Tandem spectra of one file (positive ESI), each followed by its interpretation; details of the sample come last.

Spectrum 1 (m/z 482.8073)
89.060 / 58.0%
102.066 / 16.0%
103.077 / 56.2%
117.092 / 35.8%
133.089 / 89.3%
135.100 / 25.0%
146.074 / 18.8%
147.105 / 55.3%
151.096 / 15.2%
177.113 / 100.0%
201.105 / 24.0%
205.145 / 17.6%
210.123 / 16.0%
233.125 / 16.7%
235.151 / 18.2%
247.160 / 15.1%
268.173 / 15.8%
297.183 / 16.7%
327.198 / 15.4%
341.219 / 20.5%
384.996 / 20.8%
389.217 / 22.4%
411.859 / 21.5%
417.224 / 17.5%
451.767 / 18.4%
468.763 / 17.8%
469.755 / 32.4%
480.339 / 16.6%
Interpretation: Precursor loses CH5N to 451.767. Low-mass fragments fit 135.100 C6H15O3+, 103.077 C5H11O2+, 89.060 C4H9O2+. Often a marker: 89.060 (polyethylene glycol unit); isomers are possible. RT 4.3 min.

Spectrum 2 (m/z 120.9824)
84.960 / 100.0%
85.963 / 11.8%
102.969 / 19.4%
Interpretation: Likely inorganic or metal-containing ion. A better scan would help confirm this. Confidence 0.73. RT 5.0 min.

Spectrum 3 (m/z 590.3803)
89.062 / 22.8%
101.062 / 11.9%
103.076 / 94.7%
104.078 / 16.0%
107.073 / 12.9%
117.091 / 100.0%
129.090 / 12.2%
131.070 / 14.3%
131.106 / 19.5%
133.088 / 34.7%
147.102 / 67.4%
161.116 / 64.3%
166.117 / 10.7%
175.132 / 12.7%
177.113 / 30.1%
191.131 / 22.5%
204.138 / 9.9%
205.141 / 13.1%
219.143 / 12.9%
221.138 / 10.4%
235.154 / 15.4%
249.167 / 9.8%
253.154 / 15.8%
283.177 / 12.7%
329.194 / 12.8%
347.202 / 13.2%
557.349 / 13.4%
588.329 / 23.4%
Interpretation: Ion formula probably C26H56NO13+. The call may need more than this one scan. Confidence 0.54. RT 5.1 min.
Fragment ions: 283.177 C12H27O7+; 235.154 C11H23O5+; 221.138 C10H21O5+; 205.141 C10H21O4+; 204.138 C13H18NO+; 177.113 C8H17O4+; 175.132 C9H19O3+; 161.116 C8H17O3+; 147.102 C7H15O3+; 133.088 C6H13O3+; 131.106 C7H15O2+; 131.070 C6H11O3+; 129.090 C7H13O2+; 117.091 C6H13O2+; 103.076 C5H11O2+

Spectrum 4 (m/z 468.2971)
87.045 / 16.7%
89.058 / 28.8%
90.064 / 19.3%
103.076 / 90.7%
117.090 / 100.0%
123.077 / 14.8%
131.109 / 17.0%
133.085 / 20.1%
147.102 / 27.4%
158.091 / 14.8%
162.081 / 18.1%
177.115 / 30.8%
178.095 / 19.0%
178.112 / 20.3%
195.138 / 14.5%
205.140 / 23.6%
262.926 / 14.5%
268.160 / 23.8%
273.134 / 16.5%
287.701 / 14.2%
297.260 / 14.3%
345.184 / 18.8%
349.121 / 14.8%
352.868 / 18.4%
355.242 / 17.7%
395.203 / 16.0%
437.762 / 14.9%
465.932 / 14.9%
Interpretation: Low-mass fragments fit 89.058 C4H9O2+, 87.045 C4H7O2+. Often a marker: 89.058 (polyethylene glycol unit); isomers are possible. RT 4.5 min.

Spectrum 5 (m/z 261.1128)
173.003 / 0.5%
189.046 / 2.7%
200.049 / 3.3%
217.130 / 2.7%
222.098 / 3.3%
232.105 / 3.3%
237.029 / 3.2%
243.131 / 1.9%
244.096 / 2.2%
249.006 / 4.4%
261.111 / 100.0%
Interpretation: Ion formula probably C13H18NaO4+. A better scan would help confirm this. RT 4.1 min.

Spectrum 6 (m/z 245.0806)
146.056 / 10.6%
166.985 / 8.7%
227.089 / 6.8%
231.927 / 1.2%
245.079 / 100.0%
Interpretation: Ion formula probably C12H14NaO4+. Another ion of the same compound would help confirm this. RT 4.7 min.

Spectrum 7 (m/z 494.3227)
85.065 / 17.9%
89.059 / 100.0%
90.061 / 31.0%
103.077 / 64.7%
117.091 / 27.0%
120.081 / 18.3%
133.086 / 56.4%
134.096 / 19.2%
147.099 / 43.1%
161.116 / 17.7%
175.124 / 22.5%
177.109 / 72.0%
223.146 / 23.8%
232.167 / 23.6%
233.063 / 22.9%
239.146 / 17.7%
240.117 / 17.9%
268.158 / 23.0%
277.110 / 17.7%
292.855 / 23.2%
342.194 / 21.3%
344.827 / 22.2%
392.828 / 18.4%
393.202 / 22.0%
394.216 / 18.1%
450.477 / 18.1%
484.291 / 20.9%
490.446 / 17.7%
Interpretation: Low-mass fragments fit 103.077 C5H11O2+, 89.059 C4H9O2+. Often a marker: 89.059 (polyethylene glycol unit); isomers are possible. RT 4.3 min.

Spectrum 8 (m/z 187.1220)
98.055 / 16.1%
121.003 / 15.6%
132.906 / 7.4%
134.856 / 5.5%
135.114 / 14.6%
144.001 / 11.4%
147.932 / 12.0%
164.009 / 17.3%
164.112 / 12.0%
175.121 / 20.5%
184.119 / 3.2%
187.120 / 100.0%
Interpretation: Composition C10H16N2Na+; not identified further. Another ion of the same compound would help confirm this. RT 4.3 min.

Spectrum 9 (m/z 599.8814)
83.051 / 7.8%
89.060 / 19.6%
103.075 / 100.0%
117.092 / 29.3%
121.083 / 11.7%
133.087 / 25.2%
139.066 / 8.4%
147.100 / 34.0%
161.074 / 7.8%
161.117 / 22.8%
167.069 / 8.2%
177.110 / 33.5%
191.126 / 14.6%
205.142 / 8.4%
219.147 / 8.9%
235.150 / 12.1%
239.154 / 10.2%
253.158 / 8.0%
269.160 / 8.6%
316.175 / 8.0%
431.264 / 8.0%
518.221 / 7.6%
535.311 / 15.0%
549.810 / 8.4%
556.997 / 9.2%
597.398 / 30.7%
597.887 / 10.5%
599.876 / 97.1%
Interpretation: Low-mass fragments fit 89.060 C4H9O2+, 83.051 C5H7O+. Often a marker: 89.060 (polyethylene glycol unit); isomers are possible. RT 4.5 min.

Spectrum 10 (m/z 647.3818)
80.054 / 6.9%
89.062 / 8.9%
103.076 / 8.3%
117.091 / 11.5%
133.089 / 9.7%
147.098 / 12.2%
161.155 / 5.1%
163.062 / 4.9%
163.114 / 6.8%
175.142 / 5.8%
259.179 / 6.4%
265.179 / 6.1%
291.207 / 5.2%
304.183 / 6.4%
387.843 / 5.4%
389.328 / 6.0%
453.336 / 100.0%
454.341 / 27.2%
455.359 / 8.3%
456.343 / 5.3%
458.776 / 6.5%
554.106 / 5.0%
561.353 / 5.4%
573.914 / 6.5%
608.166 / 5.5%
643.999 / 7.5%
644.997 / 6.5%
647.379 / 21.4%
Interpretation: Likely CC1(C(=O)O)CCC2(C)CCC3(C)C(=CC(=O)C4C5(C)CCC(OC6OC(C(=O)O)C(O)C(O)C6O)C(C)(C)C5CCC43C)C2C1 or a close isomer (C36H54O10, [M+H]+). A better scan would help confirm this. Confidence 0.71. RT 4.4 min.
Fragment ions: 647.379 C36H55O10+ (precursor); 453.336 C30H45O3+; 389.328 C22H45O5+; 265.179 C16H25O3+; 163.062 C6H11O5+; 161.155 C9H21O2+; 117.091 C6H13O2+; 103.076 C5H11O2+
Possible structures for C36H54O10 [M+H]+ (probability): CC1(C(=O)O)CCC2(C)CCC3(C)C(=CC(=O)C4C5(C)CCC(OC6OC(C(=O)O)C(O)C(O)C6O)C(C)(C)C5CCC43C)C2C1: 71%; CC1(C(=O)O)CCC2(C)CCC3(C)C(=CC(=O)C4C5(C)CCC(OC(=O)C(O)C(O)C(O)C(O)C=O)C(C)(C)C5CCC43C)C2C1: 5%; something else: 24%

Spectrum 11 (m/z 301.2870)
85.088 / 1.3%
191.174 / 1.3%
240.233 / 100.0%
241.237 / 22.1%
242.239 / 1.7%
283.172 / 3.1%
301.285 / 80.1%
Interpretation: Likely lauramidopropyl dimethylamine oxide, CCCCCCCCCCCC(=O)NCCC[N+](C)(C)[O-] or a close isomer (C17H36N2O2, [M+H]+). Confidence 0.76. RT 4.7 min.
Fragment ions: 301.285 C17H37N2O2+ (precursor); 240.233 C15H30NO+
Possible structures for C17H36N2O2 [M+H]+ (probability): lauramidopropyl dimethylamine oxide, CCCCCCCCCCCC(=O)NCCC[N+](C)(C)[O-]: 76%; something else: 24%

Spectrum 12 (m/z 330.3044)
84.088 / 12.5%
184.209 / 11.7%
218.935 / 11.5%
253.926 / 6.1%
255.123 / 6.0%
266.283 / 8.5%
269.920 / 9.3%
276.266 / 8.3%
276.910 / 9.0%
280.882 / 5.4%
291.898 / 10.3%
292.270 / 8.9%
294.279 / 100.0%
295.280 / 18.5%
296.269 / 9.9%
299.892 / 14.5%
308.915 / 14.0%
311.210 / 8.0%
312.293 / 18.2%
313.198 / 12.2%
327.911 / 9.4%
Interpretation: Ion formula probably C19H40NO3+. A better scan would help confirm this. Confidence 0.89. RT 5.0 min.
Fragment ions: 312.293 C19H38NO2+; 294.279 C19H36NO+; 276.266 C19H34N+; 266.283 C18H36N+

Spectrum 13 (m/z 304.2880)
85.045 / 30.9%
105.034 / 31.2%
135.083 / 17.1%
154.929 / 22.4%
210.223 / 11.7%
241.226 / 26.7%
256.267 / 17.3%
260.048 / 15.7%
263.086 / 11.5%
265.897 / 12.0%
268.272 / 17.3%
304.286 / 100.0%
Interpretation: Ion formula probably C17H38NO3+. A better scan would help confirm this. RT 5.0 min.

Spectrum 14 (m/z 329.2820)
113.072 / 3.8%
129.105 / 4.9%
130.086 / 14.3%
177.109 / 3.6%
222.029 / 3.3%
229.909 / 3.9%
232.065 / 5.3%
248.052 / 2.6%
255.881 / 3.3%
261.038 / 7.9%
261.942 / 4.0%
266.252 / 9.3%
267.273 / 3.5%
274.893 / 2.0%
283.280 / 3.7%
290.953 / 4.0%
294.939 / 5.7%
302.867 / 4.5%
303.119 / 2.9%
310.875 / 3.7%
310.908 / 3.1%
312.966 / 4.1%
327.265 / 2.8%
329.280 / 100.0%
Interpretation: Ion formula probably C18H37N2O3+. A better scan would help confirm this. RT 4.6 min.

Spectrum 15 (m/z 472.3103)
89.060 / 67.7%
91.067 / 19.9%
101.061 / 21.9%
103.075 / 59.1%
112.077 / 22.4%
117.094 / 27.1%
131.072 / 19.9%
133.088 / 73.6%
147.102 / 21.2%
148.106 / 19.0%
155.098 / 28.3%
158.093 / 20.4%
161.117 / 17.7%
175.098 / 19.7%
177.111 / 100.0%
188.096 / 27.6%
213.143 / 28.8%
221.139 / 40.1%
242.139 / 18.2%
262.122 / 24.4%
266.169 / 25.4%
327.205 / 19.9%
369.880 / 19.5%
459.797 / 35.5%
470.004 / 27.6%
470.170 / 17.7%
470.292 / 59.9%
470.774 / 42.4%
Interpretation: Low-mass fragments fit 112.077 C6H10NO+, 89.060 C4H9O2+. Often a marker: 89.060 (polyethylene glycol unit); isomers are possible. RT 4.3 min.

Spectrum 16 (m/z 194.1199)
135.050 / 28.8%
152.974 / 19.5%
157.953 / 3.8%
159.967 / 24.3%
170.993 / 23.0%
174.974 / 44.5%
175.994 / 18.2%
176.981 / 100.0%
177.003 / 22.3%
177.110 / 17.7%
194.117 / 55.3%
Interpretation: Likely inorganic or metal-containing ion. A better scan would help confirm this. Confidence 0.76. RT 5.0 min.

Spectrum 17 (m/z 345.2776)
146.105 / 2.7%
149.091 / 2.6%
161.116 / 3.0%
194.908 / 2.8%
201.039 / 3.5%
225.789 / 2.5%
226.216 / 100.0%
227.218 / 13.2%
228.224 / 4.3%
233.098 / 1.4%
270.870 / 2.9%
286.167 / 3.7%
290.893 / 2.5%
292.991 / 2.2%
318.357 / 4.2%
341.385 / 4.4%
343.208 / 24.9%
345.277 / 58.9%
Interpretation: C18H37N2O4+; most likely C18H36N2O4 as [M+H]+. No structure assigned. A better scan would help confirm this. Confidence 0.75. RT 4.6 min.
Fragment ions: 345.277 C18H37N2O4+ (precursor); 226.216 C14H28NO+
Possible structures for C18H36N2O4 [M+H]+ (probability): CCCCCCCCCCCC(=O)NCCN(CCO)CC(=O)O: 35%; CCCCCCCCCCCC(=O)N(CCO)CCNCC(=O)O: 3%; something else: 62%

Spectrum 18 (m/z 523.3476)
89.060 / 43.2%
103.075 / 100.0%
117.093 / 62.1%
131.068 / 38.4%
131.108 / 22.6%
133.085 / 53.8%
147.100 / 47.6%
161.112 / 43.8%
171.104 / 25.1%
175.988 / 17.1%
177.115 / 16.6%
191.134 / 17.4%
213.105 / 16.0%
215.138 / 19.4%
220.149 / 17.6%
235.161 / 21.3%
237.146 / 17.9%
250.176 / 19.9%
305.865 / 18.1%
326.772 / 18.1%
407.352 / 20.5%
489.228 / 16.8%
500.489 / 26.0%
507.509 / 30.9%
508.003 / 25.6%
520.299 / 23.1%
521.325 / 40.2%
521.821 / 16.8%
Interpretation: Ion formula probably C26H51O10+. Some main peaks are unassigned, so the spectrum may be mixed. RT 4.5 min.

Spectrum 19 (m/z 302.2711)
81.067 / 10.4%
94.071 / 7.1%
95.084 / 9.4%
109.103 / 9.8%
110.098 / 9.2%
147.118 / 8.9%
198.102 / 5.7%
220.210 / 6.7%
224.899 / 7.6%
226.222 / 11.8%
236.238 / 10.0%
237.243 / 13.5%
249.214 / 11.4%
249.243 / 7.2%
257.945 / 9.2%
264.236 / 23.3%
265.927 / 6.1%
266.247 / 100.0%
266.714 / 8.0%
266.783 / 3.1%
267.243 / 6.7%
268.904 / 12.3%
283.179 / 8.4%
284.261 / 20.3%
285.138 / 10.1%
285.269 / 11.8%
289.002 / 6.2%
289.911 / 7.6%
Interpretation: C17H36NO3+; most likely C17H35NO3 as [M+H]+. No structure assigned. A better scan would help confirm this. Confidence 0.73. RT 4.6 min.
Fragment ions: 284.261 C17H34NO2+; 266.247 C17H32NO+; 236.238 C16H30N+; 147.118 C11H15+; 110.098 C7H12N+

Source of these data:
Sample origin: Homo sapiens
MS platform: maXis
Study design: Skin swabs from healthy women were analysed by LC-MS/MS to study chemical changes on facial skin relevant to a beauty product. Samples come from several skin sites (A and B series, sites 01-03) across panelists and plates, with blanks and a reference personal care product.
This injection: extract: ethanol-water 1:1; clinical group: healthy; material: facial skin swab; method: C18 reverse phase, ESI positive, maXis
Data set: Shiseido skin samples
Accession: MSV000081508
